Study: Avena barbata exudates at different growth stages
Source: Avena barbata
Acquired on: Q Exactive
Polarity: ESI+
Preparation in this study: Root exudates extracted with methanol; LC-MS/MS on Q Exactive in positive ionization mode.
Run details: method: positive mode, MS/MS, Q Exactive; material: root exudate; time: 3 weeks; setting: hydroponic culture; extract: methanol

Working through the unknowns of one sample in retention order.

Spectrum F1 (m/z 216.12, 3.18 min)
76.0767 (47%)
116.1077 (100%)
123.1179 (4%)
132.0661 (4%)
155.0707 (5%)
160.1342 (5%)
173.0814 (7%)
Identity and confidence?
By mass alone: 116.1077 C6H14NO+, 76.0767 C3H10NO+.

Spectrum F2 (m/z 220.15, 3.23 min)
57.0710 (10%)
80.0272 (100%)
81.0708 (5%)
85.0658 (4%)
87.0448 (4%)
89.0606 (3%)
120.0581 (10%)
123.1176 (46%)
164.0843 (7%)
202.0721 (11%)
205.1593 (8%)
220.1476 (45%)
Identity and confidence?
No annotation.

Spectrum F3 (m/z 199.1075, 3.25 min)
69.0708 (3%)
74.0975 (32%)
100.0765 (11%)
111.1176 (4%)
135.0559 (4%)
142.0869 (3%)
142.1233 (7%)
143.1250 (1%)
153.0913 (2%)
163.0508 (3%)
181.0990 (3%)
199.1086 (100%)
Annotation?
By mass alone: 142.0869 C7H12NO2+, 100.0765 C5H10NO+, 74.0975 C4H12N+, 69.0708 C5H9+.

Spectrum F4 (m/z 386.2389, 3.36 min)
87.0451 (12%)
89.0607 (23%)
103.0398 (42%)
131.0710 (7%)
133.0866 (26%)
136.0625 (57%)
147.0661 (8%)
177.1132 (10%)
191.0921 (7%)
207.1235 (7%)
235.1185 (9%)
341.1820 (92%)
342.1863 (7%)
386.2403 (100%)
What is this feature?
By mass alone: 136.0625 C5H6N5+, 133.0866 C6H13O3+, 131.0710 C6H11O3+, 103.0398 C4H7O3+, 89.0607 C4H9O2+, 87.0451 C4H7O2+. Possible markers: 136.0625 (protonated adenine), 133.0866 (polyethylene glycol unit), 89.0607 (polyethylene glycol unit).

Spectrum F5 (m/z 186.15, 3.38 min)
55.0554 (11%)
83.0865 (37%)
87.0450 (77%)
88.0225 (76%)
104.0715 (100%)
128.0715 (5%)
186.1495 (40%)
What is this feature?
By mass alone: 128.0715 C6H10NO2+, 104.0715 C4H10NO2+, 87.0450 C4H7O2+, 83.0865 C6H11+.

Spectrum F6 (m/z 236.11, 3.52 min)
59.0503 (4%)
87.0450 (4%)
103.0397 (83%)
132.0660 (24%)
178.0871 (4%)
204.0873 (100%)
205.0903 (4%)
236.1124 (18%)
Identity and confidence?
Unknown.

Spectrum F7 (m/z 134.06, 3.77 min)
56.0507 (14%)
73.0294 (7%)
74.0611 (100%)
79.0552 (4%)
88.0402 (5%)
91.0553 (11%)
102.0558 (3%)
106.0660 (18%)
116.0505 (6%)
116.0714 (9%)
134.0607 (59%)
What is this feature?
By mass alone: 116.0505 C8H6N+, 106.0660 C7H8N+, 91.0553 C7H7+, 73.0294 C3H5O2+.

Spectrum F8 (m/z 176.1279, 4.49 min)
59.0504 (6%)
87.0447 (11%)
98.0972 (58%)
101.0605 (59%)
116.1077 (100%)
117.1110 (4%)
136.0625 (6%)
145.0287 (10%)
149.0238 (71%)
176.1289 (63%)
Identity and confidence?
By mass alone: 116.1077 C6H14NO+, 101.0605 C5H9O2+, 98.0972 C6H12N+, 87.0447 C4H7O2+.

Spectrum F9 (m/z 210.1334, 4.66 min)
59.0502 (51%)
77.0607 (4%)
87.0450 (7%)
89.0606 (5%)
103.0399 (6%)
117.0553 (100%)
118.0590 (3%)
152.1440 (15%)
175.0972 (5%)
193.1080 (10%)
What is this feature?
By mass alone: 152.1440 C10H18N+, 89.0606 C4H9O2+.

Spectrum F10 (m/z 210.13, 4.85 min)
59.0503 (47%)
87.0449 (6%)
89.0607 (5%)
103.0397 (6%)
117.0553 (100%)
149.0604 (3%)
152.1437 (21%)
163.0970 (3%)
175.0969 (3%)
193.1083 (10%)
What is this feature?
By mass alone: 152.1437 C10H18N+, 89.0607 C4H9O2+.

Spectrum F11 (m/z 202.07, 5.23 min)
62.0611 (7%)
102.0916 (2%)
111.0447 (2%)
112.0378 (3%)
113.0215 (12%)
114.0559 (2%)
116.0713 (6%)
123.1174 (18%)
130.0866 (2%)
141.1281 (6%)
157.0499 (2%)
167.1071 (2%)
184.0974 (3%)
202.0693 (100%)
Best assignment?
By mass alone: 130.0866 C6H12NO2+, 116.0713 C5H10NO2+, 114.0559 C5H8NO2+, 111.0447 C6H7O2+, 102.0916 C5H12NO+.

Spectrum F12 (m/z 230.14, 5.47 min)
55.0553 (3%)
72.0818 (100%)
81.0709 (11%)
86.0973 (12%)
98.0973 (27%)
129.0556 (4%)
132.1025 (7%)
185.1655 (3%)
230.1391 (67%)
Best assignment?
By mass alone: 132.1025 C6H14NO2+, 98.0973 C6H12N+, 86.0973 C5H12N+, 81.0709 C6H9+, 72.0818 C4H10N+.

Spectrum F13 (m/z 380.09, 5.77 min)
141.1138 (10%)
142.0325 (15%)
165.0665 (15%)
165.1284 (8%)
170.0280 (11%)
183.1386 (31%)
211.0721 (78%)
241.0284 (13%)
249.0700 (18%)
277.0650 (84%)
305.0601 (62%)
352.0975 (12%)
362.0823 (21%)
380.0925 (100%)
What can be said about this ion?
By mass alone: 165.1284 C11H17O+, 141.1138 C6H13N4+.

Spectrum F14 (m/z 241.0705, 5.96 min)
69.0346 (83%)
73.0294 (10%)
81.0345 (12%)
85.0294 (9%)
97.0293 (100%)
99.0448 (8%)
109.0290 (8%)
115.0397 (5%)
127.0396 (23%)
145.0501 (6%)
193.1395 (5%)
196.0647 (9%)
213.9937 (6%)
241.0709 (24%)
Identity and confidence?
By mass alone: 127.0396 C6H7O3+, 115.0397 C5H7O3+, 109.0290 C6H5O2+, 99.0448 C5H7O2+, 97.0293 C5H5O2+, 85.0294 C4H5O2+, 81.0345 C5H5O+, 73.0294 C3H5O2+.

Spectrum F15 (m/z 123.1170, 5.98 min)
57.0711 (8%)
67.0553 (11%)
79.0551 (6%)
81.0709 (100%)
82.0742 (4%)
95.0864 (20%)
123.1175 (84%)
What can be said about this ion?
By mass alone: 95.0864 C7H11+, 81.0709 C6H9+, 79.0551 C6H7+.
